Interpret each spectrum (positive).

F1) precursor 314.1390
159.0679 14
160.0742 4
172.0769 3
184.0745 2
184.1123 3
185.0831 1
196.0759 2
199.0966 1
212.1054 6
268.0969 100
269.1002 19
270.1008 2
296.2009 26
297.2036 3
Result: Losses from the precursor: C2H6O to 268.0969. Likely Coumarin 314, CCOC(=O)c1cc2cc3c4c(c2oc1=O)CCCN4CCC3 (C18H19NO4, [M+H]+). (p = 0.86). RT 334 s.
Candidates for C18H19NO4 [M+H]+, with the chance of each: Coumarin 314, CCOC(=O)c1cc2cc3c4c(c2oc1=O)CCCN4CCC3: 86%; something else: 14%

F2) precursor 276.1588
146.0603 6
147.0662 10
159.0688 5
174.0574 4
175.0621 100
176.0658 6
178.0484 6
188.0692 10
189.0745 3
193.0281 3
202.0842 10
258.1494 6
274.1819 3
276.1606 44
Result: Ion C16H22NO3+, likely [M+H]+ of C16H21NO3; structure open. A better scan would help confirm this. (p = 0.87). RT 359 s.
Candidates for C16H21NO3 [M+H]+, with the chance of each: 3-hydroxy-2-(7-hydroxyheptyl)-1H-quinolin-4-one, OCCCCCCCc1nc2ccccc2c(O)c1O (in silico): 8%; CCCC(O)CCCc1nc2ccccc2c(O)c1O (in silico): 4%; something else: 88%

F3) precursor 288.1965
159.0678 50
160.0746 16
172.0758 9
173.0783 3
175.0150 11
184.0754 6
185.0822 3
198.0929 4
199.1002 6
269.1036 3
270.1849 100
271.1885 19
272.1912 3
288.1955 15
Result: Losses from the precursor: H2O to 270.1849. Tentative composition C18H26NO2+. A better scan would help confirm this. (p = 0.69). RT 305 s.

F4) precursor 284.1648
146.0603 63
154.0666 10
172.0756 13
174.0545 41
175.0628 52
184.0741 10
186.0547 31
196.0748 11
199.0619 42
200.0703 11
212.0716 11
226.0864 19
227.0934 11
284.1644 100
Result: Likely metal adduct ion. (p = 0.77). RT 317 s.

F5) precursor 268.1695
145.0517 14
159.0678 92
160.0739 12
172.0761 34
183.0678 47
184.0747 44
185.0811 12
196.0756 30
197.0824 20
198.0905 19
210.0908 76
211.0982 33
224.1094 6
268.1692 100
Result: Candidate ion formulas, none certain: C18H22NO+ (score 0.91, explains 77%). The first would be C18H21NO as [M+H]+. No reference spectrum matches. RT 348 s.

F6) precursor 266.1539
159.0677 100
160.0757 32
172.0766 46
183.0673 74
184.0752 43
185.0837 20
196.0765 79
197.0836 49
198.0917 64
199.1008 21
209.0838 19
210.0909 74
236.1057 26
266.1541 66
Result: Losses from the precursor: C4H8 to 210.0909, C5H8 to 198.0917. No confident formula. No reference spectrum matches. RT 345 s.

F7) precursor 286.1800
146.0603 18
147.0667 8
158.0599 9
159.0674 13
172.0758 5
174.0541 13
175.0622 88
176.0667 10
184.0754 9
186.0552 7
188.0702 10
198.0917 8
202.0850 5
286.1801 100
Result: Tentatively 1-hydroxy-2-(non-1-en-1-yl)quinolin-4-one, CCCCCCCC=Cc1cc(=O)c2ccccc2n1O (C18H23NO2, [M+H]+). (p = 0.61). RT 361 s.
Candidates for C18H23NO2 [M+H]+, with the chance of each: 1-hydroxy-2-(non-1-en-1-yl)quinolin-4-one, CCCCCCCC=Cc1cc(=O)c2ccccc2n1O: 61%; CCCCCC=CCc1c(C)c(O)c2ccccc2[n+]1[O-]: 13%; something else: 26%

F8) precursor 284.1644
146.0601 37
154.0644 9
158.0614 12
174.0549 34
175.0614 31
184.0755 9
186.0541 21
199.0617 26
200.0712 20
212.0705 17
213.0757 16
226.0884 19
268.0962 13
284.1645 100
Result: Likely metal adduct ion. (p = 0.77). RT 313 s.

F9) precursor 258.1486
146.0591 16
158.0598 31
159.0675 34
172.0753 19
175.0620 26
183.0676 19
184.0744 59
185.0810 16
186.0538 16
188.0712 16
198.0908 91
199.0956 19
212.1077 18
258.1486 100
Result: Losses from the precursor: C2H6O to 212.1077. No confident formula. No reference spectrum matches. RT 313 s.

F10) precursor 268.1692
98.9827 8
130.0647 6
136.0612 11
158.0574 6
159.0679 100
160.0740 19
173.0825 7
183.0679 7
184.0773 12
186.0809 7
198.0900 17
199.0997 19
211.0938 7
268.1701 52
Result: Ion C18H22NO+, likely [M+H]+ of C18H21NO; structure open. A better scan would help confirm this. (p = 0.71). RT 309 s.

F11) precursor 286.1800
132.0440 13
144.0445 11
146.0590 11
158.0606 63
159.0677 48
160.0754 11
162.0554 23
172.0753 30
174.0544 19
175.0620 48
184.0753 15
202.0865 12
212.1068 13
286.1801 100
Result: Tentatively 1-hydroxy-2-(non-1-en-1-yl)quinolin-4-one, CCCCCCCC=Cc1cc(=O)c2ccccc2n1O (C18H23NO2, [M+H]+). (p = 0.58). RT 343 s.
Candidates for C18H23NO2 [M+H]+, with the chance of each: 1-hydroxy-2-(non-1-en-1-yl)quinolin-4-one, CCCCCCCC=Cc1cc(=O)c2ccccc2n1O: 58%; CCCCCC=CCc1c(C)c(O)c2ccccc2[n+]1[O-]: 17%; something else: 25%

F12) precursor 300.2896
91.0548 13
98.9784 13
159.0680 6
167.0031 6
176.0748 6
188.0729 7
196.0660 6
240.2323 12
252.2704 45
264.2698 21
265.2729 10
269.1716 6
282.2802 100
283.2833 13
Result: The ion is C18H38NO2+. RT 349 s.

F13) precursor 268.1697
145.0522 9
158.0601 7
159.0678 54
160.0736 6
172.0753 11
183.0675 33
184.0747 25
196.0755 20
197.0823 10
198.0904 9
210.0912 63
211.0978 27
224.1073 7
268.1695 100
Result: Candidate ion formulas, none certain: C18H22NO+ (score 0.90, explains 75%). The first would be C18H21NO as [M+H]+. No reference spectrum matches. RT 363 s.

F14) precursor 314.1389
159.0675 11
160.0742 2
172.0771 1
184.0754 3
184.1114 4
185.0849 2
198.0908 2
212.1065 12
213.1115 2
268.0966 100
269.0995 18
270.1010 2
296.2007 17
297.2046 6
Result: Losses from the precursor: C2H6O to 268.0966. Likely Coumarin 314, CCOC(=O)c1cc2cc3c4c(c2oc1=O)CCCN4CCC3 (C18H19NO4, [M+H]+). Likely class: Coumarins and derivatives. (p = 0.86). RT 335 s.
Candidates for C18H19NO4 [M+H]+, with the chance of each: Coumarin 314, CCOC(=O)c1cc2cc3c4c(c2oc1=O)CCCN4CCC3: 86%; something else: 14%

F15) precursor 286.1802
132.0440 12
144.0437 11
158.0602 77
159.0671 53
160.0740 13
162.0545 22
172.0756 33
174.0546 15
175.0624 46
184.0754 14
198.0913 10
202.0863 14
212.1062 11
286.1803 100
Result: Tentatively 1-hydroxy-2-(non-1-en-1-yl)quinolin-4-one, CCCCCCCC=Cc1cc(=O)c2ccccc2n1O (C18H23NO2, [M+H]+). Likely class: Quinolines and derivatives. (p = 0.58). RT 345 s.
Candidates for C18H23NO2 [M+H]+, with the chance of each: 1-hydroxy-2-(non-1-en-1-yl)quinolin-4-one, CCCCCCCC=Cc1cc(=O)c2ccccc2n1O: 58%; CCCCCC=CCc1c(C)c(O)c2ccccc2[n+]1[O-]: 17%; something else: 25%

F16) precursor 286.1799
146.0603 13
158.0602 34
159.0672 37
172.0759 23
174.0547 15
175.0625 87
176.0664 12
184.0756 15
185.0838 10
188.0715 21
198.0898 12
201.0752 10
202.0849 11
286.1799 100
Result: Tentatively 1-hydroxy-2-(non-1-en-1-yl)quinolin-4-one, CCCCCCCC=Cc1cc(=O)c2ccccc2n1O (C18H23NO2, [M+H]+). (p = 0.55). RT 352 s.
Candidates for C18H23NO2 [M+H]+, with the chance of each: 1-hydroxy-2-(non-1-en-1-yl)quinolin-4-one, CCCCCCCC=Cc1cc(=O)c2ccccc2n1O: 55%; CCCCCC=CCc1c(C)c(O)c2ccccc2[n+]1[O-]: 17%; something else: 28%

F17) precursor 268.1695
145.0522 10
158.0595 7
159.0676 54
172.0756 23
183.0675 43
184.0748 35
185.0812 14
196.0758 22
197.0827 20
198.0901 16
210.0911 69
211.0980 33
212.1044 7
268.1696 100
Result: Candidate ion formulas, none certain: C18H22NO+ (score 0.92, explains 76%). The first would be C18H21NO as [M+H]+. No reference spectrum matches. RT 351 s.

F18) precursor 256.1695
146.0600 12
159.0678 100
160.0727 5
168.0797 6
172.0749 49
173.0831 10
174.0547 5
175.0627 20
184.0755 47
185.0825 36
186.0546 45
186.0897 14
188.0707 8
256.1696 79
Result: Candidate ion formulas, none certain: C17H22NO+ (score 0.94, explains 54%). The first would be C17H21NO as [M+H]+. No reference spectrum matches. RT 354 s.

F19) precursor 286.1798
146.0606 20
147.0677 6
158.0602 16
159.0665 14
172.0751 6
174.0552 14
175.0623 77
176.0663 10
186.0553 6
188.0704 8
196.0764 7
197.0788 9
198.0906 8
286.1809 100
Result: Tentatively 1-hydroxy-2-(non-1-en-1-yl)quinolin-4-one, CCCCCCCC=Cc1cc(=O)c2ccccc2n1O (C18H23NO2, [M+H]+). (p = 0.60). RT 354 s.
Candidates for C18H23NO2 [M+H]+, with the chance of each: 1-hydroxy-2-(non-1-en-1-yl)quinolin-4-one, CCCCCCCC=Cc1cc(=O)c2ccccc2n1O: 60%; CCCCCC=CCc1c(C)c(O)c2ccccc2[n+]1[O-]: 13%; something else: 27%

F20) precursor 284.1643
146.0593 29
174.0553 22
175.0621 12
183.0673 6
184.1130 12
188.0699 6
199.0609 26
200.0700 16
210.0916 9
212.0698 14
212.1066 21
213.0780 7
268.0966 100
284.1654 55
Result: Likely metal adduct ion. (p = 0.77). RT 312 s.

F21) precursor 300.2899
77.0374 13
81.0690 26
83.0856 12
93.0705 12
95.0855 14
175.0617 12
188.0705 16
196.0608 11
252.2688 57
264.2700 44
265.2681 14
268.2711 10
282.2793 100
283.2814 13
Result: Losses from the precursor: H2O to 282.2793. Tentatively the lipid SPB 18:1;O2 (C18H37NO2, [M+H]+). (p = 0.52). RT 346 s.

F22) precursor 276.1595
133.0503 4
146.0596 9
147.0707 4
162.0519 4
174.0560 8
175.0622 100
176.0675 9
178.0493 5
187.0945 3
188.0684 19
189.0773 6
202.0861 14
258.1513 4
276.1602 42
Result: Ion C16H22NO3+, likely [M+H]+ of C16H21NO3; structure open. A better scan would help confirm this. (p = 0.75). RT 346 s.

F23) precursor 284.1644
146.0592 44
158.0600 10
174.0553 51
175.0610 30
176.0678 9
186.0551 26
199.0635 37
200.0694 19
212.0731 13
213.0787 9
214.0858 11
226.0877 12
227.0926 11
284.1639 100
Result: Tentative composition C18H22NO2+. A better scan would help confirm this. (p = 0.87). RT 315 s.

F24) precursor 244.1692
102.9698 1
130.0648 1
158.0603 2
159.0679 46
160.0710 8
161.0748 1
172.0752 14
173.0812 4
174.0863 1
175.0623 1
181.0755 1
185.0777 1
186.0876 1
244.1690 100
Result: Ion C16H22NO+, likely [M+H]+ of C16H21NO; structure open. A better scan would help confirm this. (p = 0.80). RT 313 s.
Candidates for C16H21NO [M+H]+, with the chance of each: HHQ, CCCCCCCc1cc(=O)c2ccccc2[nH]1: 18%; 2-(5-methylhexyl)-1H-quinolin-4-one, CC(C)CCCCc1cc(=O)c2ccccc2[nH]1: 16%; something else: 66%

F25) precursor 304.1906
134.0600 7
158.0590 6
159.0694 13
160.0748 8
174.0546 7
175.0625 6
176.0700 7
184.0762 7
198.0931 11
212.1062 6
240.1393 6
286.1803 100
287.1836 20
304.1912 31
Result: Losses from the precursor: H2O to 286.1803. Tentative composition C18H26NO3+. A better scan would help confirm this. (p = 0.90). RT 319 s.

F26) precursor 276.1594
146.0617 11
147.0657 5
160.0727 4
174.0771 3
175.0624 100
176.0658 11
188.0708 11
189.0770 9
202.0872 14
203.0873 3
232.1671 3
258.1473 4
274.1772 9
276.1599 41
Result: Ion C16H22NO3+, likely [M+H]+ of C16H21NO3; structure open. A better scan would help confirm this. (p = 0.87). RT 360 s.
Candidates for C16H21NO3 [M+H]+, with the chance of each: 3-hydroxy-2-(7-hydroxyheptyl)-1H-quinolin-4-one, OCCCCCCCc1nc2ccccc2c(O)c1O (in silico): 8%; CCCC(O)CCCc1nc2ccccc2c(O)c1O (in silico): 4%; something else: 88%

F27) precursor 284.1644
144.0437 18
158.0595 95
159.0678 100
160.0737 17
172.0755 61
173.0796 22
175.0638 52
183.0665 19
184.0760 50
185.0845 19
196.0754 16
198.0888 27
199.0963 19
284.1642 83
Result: Candidate ion formulas, none certain: C18H22NO2+ (score 0.86, explains 53%). The first would be C18H21NO2 as [M+H]+. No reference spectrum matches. RT 322 s.

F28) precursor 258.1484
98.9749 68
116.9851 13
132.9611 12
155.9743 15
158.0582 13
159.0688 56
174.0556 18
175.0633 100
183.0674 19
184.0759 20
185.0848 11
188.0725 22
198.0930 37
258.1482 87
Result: Tentative composition C16H20NO2+. A better scan would help confirm this. RT 305 s.

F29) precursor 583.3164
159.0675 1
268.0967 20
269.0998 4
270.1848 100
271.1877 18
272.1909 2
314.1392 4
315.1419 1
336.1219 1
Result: Candidate ion formulas, none certain: C31H48N2NaO5S+ (score 0.10, explains 100%). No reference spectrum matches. RT 342 s.

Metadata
Source: Pseudomonas aeruginosa
Instrument: impact
Study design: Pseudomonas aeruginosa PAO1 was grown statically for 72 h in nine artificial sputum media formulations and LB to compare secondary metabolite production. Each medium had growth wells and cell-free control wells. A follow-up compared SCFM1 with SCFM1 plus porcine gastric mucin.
Run details: time: 72 h; setting: static 24-well plate, 37 C; medium: ASMDM artificial sputum medium; porcine gastric mucin % w/v: 1; strain: PAO1
Data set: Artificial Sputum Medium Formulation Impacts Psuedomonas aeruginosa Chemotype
